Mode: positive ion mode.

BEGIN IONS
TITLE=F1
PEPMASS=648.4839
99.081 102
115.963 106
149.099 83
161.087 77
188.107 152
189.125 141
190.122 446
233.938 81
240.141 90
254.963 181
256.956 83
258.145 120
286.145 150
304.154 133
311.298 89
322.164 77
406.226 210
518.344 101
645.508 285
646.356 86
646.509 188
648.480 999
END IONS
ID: No confident formula. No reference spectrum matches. Eluted at 523 s.

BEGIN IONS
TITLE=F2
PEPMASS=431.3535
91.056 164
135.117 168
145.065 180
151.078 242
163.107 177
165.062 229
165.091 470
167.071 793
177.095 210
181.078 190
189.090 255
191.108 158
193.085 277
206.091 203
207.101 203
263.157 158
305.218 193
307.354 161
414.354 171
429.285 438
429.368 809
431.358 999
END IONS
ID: Small ions: 167.071 C9H11O3+, 163.107 C6H15N2O3+, 135.117 C10H15+. No confident formula. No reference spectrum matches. Eluted at 518 s.

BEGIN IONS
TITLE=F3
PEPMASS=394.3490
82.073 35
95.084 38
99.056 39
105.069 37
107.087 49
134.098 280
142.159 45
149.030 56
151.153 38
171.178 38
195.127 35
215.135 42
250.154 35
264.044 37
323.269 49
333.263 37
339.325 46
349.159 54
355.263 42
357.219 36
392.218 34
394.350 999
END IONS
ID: Small ions: 142.159 C9H20N+, 107.087 C8H11+, 105.069 C8H9+, 99.056 C4H7N2O+. No confident formula. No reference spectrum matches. Eluted at 516 s.

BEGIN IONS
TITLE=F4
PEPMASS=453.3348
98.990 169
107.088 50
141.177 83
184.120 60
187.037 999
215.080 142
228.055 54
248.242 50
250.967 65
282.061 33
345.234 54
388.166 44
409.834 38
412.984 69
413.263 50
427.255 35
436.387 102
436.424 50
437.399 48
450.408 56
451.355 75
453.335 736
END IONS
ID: Tentative composition C28H46NaO3+. Another ion of the same compound would help confirm this. Estimated probability 0.79. Eluted at 517 s.
Peaks:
- 187.037 C9H8NaO3+
- 453.335 C28H46NaO3+ (precursor)

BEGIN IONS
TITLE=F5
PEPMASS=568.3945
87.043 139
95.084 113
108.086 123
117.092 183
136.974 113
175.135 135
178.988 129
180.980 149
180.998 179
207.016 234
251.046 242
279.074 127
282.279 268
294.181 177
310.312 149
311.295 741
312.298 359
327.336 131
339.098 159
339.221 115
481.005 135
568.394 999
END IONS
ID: Small ions: 117.092 C6H13O2+. No confident formula. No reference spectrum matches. Eluted at 513 s.

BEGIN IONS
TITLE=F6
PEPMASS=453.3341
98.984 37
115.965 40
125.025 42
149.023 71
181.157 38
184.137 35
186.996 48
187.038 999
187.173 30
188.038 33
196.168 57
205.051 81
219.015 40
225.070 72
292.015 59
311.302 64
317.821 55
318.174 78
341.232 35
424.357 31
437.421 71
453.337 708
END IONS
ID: Tentative composition C28H46NaO3+. Another ion of the same compound would help confirm this. Estimated probability 0.80. Eluted at 518 s.
Peaks:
- 149.023 C8H5O3+
- 187.038 C9H8NaO3+
- 453.337 C28H46NaO3+ (precursor)

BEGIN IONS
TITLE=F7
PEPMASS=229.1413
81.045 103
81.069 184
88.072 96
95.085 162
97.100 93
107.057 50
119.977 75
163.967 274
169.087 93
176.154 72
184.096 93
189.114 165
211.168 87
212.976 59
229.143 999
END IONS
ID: Losses from the precursor: C5H8O4 to 97.100. Small ions: 81.069 C6H9+, 81.045 C4H5N2+. No confident formula. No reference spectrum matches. Eluted at 509 s.

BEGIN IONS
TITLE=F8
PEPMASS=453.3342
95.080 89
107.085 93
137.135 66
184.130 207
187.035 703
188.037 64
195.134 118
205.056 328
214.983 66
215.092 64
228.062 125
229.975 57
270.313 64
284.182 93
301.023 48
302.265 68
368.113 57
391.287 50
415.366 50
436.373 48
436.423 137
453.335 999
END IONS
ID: Tentative composition C28H46NaO3+. Another ion of the same compound would help confirm this. Eluted at 519 s.

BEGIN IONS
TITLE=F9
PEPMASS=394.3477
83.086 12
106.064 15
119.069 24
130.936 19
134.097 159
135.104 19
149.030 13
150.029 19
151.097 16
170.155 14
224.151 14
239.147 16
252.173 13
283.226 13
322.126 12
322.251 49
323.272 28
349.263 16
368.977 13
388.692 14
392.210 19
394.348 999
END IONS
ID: Tentatively DODPA, CC(C)(C)CC(C)(C)c1ccc(Nc2ccc(C(C)(C)CC(C)(C)C)cc2)cc1 (C28H43N, [M+H]+). Estimated probability 0.59. Eluted at 515 s.
Peaks:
- 83.086 C6H11+
- 134.097 C9H12N+
- 135.104 C9H13N+•
- 252.173 C18H22N+
- 322.251 C23H32N+ (loss of C5H12)
- 323.272 C24H35+ (loss of C4H9N)
- 394.348 C28H44N+ (precursor)
Chance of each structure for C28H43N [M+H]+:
- DODPA, CC(C)(C)CC(C)(C)c1ccc(Nc2ccc(C(C)(C)CC(C)(C)C)cc2)cc1 59%
- CCC(C)CC(C)(C)c1ccc(Nc2ccc(C(C)(C)CC(C)(C)C)cc2)cc1 5%
- not listed 36%

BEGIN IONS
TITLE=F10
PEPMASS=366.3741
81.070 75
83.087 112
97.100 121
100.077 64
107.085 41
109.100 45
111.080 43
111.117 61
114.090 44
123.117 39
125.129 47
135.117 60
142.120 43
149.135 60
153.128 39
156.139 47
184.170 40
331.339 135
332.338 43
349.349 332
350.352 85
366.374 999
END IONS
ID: The ion is C24H48NO+. Eluted at 513 s.

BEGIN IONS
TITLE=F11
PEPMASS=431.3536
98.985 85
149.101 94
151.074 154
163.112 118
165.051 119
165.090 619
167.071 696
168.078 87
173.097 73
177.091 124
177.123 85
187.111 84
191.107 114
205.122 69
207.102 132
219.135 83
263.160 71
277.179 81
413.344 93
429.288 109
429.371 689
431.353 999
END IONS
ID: Tentative composition C28H47O3+. A better scan would help confirm this. Estimated probability 0.80. Eluted at 518 s.
Peaks:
- 163.112 C11H15O+
- 165.090 C10H13O2+
- 167.071 C9H11O3+
- 168.078 C9H12O3+•
- 173.097 C12H13O+
- 177.091 C11H13O2+
- 187.111 C13H15O+
- 191.107 C12H15O2+
- 205.122 C13H17O2+
- 207.102 C12H15O3+
- 277.179 C17H25O3+
- 431.353 C28H47O3+ (precursor)

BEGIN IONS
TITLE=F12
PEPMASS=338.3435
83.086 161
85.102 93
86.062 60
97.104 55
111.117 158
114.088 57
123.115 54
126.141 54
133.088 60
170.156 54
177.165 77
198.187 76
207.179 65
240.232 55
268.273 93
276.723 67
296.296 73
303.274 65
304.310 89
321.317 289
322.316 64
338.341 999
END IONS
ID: Tentative composition C22H44NO+. Eluted at 516 s.

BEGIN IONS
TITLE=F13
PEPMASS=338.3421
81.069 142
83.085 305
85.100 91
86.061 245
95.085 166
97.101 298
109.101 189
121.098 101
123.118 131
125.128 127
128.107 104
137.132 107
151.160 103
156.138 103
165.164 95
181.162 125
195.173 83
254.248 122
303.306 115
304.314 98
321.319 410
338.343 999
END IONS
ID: The ion is C22H44NO+. Eluted at 517 s.

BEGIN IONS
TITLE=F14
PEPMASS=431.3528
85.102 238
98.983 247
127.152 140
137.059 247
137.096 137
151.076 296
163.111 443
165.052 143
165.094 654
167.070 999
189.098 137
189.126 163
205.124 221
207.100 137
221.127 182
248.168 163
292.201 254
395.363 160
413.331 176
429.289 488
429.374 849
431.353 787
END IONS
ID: Tentative composition C28H47O3+. Eluted at 519 s.

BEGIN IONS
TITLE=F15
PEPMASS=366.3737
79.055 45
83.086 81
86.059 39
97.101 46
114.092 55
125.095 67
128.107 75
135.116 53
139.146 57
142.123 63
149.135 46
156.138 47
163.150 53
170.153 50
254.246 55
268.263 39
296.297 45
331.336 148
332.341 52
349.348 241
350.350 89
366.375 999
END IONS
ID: Tentatively the lipid FA 24:1 amide (C24H47NO, [M+H]+). Estimated probability 0.52. Eluted at 512 s.
Peaks:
- 79.055 C6H7+
- 83.086 C6H11+
- 97.101 C7H13+
- 114.092 C6H12NO+
- 125.095 C8H13O+
- 128.107 C7H14NO+
- 135.116 C10H15+
- 142.123 C8H16NO+
- 156.138 C9H18NO+
- 170.153 C10H20NO+
- 268.263 C17H34NO+ (loss of C7H14)
- 331.336 C24H43+ (loss of H2O + NH3)
- 349.348 C24H45O+ (loss of NH3)
- 366.375 C24H48NO+ (precursor)

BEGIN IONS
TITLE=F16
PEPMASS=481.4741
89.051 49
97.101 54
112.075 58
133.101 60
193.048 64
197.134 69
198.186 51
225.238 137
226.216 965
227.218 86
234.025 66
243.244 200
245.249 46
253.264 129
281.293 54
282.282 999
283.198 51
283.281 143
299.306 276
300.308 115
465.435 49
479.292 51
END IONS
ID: Small ions: 133.101 C10H13+, 97.101 C7H13+. No confident formula. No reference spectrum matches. Eluted at 523 s.

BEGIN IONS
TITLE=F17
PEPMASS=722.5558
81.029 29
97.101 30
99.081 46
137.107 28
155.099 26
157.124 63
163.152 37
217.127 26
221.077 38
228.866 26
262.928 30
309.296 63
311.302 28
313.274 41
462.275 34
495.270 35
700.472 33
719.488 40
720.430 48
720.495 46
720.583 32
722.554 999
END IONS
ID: The ion is C40H77NNaO8+. Another ion of the same compound would help confirm this. Eluted at 521 s.

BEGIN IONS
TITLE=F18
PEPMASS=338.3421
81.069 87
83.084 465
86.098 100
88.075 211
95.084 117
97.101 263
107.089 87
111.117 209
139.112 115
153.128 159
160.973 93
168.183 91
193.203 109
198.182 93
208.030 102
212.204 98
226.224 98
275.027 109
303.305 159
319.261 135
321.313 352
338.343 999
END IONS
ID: Tentatively the lipid FA 22:1 amide (C22H43NO, [M+H]+). Eluted at 509 s.

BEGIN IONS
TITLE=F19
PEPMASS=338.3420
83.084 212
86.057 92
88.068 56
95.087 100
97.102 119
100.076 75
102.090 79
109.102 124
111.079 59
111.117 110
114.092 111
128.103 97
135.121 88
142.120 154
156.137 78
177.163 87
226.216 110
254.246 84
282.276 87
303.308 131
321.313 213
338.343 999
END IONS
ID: The ion is C22H44NO+. A better scan would help confirm this. Eluted at 517 s.

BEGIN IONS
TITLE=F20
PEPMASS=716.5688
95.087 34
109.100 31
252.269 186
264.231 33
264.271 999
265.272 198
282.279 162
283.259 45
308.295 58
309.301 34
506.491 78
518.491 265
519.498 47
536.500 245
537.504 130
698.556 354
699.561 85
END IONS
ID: The ion is C40H78NO9+. Class: Sphingolipids. Estimated probability 1.00. Eluted at 511 s.
Peaks:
- 252.269 C17H34N+
- 282.279 C18H36NO+
- 308.295 C20H38NO+
- 506.491 C33H64NO2+
- 518.491 C34H64NO2+
- 536.500 C34H66NO3+
- 537.504 C38H65O+
- 698.556 C40H76NO8+ (loss of H2O)

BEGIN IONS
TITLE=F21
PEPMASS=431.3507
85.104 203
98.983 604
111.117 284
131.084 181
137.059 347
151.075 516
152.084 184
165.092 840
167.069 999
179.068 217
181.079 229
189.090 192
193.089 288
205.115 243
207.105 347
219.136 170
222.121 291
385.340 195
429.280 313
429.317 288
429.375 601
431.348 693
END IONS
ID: Small ions: 165.092 C10H13O2+, 111.117 C8H15+. No confident formula. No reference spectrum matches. Eluted at 517 s.

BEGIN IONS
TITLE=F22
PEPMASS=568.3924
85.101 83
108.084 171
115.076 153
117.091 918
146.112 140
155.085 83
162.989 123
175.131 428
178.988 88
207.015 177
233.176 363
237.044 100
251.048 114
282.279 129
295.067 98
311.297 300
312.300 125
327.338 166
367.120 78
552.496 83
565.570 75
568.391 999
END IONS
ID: Small ions: 155.085 C12H11+, 115.076 C6H11O2+, 85.101 C6H13+. No confident formula. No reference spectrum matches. Eluted at 508 s.

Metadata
Instrument: maXis
Sample: method: RP C18 LC-MS/MS positive, maXis qTOF; run type: blank
Study: AMG 500 antibiotics 09222016
Accession: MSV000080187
